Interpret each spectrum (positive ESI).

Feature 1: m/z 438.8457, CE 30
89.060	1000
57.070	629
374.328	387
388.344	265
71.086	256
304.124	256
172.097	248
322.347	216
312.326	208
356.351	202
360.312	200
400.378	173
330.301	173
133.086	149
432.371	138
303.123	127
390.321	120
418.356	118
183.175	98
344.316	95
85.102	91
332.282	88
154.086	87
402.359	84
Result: Low-mass fragments fit 172.097 C8H14NO3+, 133.086 C6H13O3+, 89.060 C4H9O2+, 85.102 C6H13+, 71.086 C5H11+, 57.070 C4H9+. Often a marker: 89.060 (polyethylene glycol unit); isomers are possible. Formula: undetermined. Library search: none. The spectrum may be mixed. Retention 5.9 min.

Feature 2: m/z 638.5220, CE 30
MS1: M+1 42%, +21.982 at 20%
638.522	1000 [C34H72NO9+ (precursor)]
400.380	433 [C24H50NO3+]
356.353	332 [C22H46NO2+]
312.327	331 [C20H42NO+]
532.459	254 [C30H62NO6+ (loss of C4H10O3)]
620.511	151 [C34H70NO8+ (loss of H2O)]
576.485	120 [C32H66NO7+ (loss of C2H6O2)]
401.383	74
533.462	52
357.357	49
70.949	44
313.331	37
621.513	36
577.489	26
89.060	25
488.431	22
444.406	22 [C26H54NO4+ (loss of C8H18O5)]
296.332	15
294.317	13
71.060	10
133.086	9
Result: Ion formula probably C34H72NO9+. This spectrum alone may not be enough to confirm it. Estimated probability 0.56. Retention 5.9 min.

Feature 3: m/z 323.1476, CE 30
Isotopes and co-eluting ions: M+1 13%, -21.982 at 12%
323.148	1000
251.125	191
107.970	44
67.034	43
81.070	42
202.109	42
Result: Ion formula probably C15H24NaO6+. Retention 5.9 min.

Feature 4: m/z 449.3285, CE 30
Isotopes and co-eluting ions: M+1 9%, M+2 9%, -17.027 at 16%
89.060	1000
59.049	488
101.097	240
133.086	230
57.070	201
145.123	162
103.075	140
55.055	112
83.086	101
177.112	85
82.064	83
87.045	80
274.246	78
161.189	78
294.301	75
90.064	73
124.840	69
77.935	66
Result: Low-mass fragments fit 145.123 C8H17O2+, 133.086 C6H13O3+, 103.075 C5H11O2+, 101.097 C6H13O+, 89.060 C4H9O2+, 87.045 C4H7O2+, 59.049 C3H7O+, 57.070 C4H9+, 55.055 C4H7+. Often a marker: 133.086 (polyethylene glycol unit), 89.060 (polyethylene glycol unit); isomers are possible. Formula: undetermined. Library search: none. Retention 5.9 min.

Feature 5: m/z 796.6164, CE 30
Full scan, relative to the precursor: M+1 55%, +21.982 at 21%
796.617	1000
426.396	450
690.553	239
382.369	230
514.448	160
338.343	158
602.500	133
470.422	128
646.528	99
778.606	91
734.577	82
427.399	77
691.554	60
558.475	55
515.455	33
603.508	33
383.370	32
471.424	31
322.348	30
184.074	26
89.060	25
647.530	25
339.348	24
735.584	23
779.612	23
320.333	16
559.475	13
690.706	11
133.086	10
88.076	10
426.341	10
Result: Precursor loses H2O to 778.606. Low-mass fragments fit 89.060 C4H9O2+. Formula: undetermined. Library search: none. Retention 6.0 min.

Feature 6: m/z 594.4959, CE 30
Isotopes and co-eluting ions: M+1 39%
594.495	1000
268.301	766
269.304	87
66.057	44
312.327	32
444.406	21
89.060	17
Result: Formula candidates: C32H68NO8+ (72% of fragment height). Assuming C32H68NO8+: main product ions: 312.327 C20H42NO+, 268.301 C18H38N+. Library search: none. Retention 6.0 min.

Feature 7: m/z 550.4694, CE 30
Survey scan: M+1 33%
268.301	1000 [C18H38N+]
550.469	793 [C30H64NO7+ (precursor)]
269.304	326
71.086	99 [C5H11+]
95.086	78 [C7H11+]
85.102	59 [C6H13+]
81.070	49 [C6H9+]
83.086	39
109.101	38
312.325	36
69.070	35
89.060	29
67.055	25
Result: Ion formula probably C30H64NO7+. Another ion of the same compound would help confirm this. Estimated probability 0.75. Retention 6.0 min.

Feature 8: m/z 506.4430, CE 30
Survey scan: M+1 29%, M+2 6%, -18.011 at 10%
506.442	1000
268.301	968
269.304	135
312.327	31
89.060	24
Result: Formula candidates: C28H60NO6+ (79% of fragment height). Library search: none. Retention 6.0 min.

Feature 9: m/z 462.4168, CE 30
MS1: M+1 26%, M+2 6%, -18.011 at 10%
268.301	1000 [C18H38N+ (loss of C8H18O5)]
462.416	932 [C26H56NO5+ (precursor)]
269.304	138
312.328	29
89.060	23
Result: Ion formula probably C26H56NO5+. Another ion of the same compound would help confirm this. Estimated probability 0.75. Retention 6.0 min.

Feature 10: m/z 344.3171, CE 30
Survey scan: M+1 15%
88.076	1000 [C4H10NO+]
283.264	407 [C18H35O2+ (loss of C2H7NO)]
106.087	386 [C4H12NO2+]
70.065	86 [C4H8N+]
57.070	86 [C4H9+]
184.075	66
71.086	62 [C5H11+]
284.269	51
134.082	39
264.270	37
344.317	35 [C20H42NO3+ (precursor)]
85.102	33
89.079	25
73.029	21
95.086	20
Result: [M+H]+ of C20H41NO3; a weak lead is N,N-bis(2-hydroxyethyl)hexadecanamide, CCCCCCCCCCCCCCCC(=O)N(CCO)CCO or something close to it. Likely class: Fatty Acyls. Estimated probability 0.65. Retention 6.0 min.
Chance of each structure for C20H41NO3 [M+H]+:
  N,N-bis(2-hydroxyethyl)hexadecanamide, CCCCCCCCCCCCCCCC(=O)N(CCO)CCO: 0.65
  2-(2-hydroxyethylamino)ethyl hexadecanoate, CCCCCCCCCCCCCCCC(=O)OCCNCCO (in silico): 0.04
  none of these: 0.31

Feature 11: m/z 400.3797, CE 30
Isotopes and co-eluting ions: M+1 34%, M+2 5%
294.316	1000 [C20H40N+ (loss of C4H10O3)]
400.379	906 [C24H50NO3+ (precursor)]
295.320	135
184.074	70
264.269	52
338.343	44 [C22H44NO+ (loss of C2H6O2)]
83.086	33
57.070	29
294.361	23
81.070	22
Result: Ion formula probably C24H50NO3+. Estimated probability 0.88. Retention 6.0 min.

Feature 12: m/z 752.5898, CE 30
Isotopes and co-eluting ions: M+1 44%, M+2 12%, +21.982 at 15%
752.590	1000 [C40H82NO11+ (precursor)]
294.316	237 [C20H40N+]
514.448	227 [C30H60NO5+]
470.422	204 [C28H56NO4+]
558.475	201 [C32H64NO6+ (loss of C8H18O5)]
602.501	153 [C34H68NO7+ (loss of C6H14O4)]
102.092	109
338.343	96 [C22H44NO+]
368.354	81 [C23H46NO2+]
382.369	68 [C24H48NO2+]
426.396	56 [C26H52NO3+]
515.451	45
734.579	44 [C40H80NO10+ (loss of H2O)]
559.478	44
471.425	36
603.504	35
369.357	30
295.320	30
646.527	28 [C36H72NO8+ (loss of C4H10O3)]
690.554	24 [C38H76NO9+ (loss of C2H6O2)]
89.060	22
123.117	19 [C9H15+]
322.348	18 [C22H44N+]
735.584	15
339.347	12
427.397	11
311.297	11
383.372	11
302.198	11 [C15H28NO5+]
320.333	10
84.081	9
103.095	9
647.533	8
81.070	8
128.108	7
691.558	6
Result: Ion formula probably C40H82NO11+. This spectrum alone may not be enough to confirm it. Estimated probability 0.63. Retention 6.0 min.

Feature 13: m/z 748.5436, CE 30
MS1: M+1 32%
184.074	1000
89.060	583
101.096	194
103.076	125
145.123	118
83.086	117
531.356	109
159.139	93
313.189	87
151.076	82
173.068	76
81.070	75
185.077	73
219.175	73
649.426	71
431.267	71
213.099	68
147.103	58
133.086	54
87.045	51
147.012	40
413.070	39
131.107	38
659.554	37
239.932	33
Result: Low-mass fragments fit 159.139 C9H19O2+, 151.076 C9H11O2+, 145.123 C8H17O2+, 133.086 C6H13O3+, 103.076 C5H11O2+, 101.096 C6H13O+, 89.060 C4H9O2+, 87.045 C4H7O2+, 83.086 C6H11+, 81.070 C6H9+. Often a marker: 89.060 (polyethylene glycol unit); isomers are possible. Formula: undetermined. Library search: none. Retention 6.1 min.

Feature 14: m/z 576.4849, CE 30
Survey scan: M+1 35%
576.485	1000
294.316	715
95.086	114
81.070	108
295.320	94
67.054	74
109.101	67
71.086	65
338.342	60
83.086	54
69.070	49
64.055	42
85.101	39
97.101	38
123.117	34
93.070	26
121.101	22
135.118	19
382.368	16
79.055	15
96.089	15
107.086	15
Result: Formula candidates: C32H66NO7+ (87% of fragment height). Assuming C32H66NO7+: fragments: 338.342 C22H44NO+, 294.316 C20H40N+, 123.117 C9H15+, 109.101 C8H13+, 97.101 C7H13+, 95.086 C7H11+, 85.101 C6H13+, 83.086 C6H11+, 81.070 C6H9+, 71.086 C5H11+, 69.070 C5H9+, 67.054 C5H7+. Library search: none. Retention 6.1 min.

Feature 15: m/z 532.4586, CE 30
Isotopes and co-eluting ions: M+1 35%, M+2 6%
294.317	1000 [C20H40N+]
532.459	952 [C30H62NO6+ (precursor)]
295.320	376
338.342	65 [C22H44NO+ (loss of C8H18O5)]
296.324	30
339.346	21
69.070	20
Result: C30H62NO6+; most likely C30H61NO6 as [M+H]+. No structure assigned. Estimated probability 0.85. Retention 6.1 min.
Chance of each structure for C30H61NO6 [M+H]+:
  CCCCCCCCC=CCCCCCCCCNCCOCCOCCOCCOCCOCCO (in silico): 0.16
  none of these: 0.84

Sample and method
Instrument: Thermo Orbitrap Exploris 120
Study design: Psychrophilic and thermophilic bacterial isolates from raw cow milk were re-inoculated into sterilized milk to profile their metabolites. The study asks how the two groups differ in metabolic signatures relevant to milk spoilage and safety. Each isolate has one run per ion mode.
Strain: isolate FR1
Material: sterilized milk culture
Treatment: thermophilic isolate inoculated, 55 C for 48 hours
Group: thermophile
Method: positive ion mode
Dataset: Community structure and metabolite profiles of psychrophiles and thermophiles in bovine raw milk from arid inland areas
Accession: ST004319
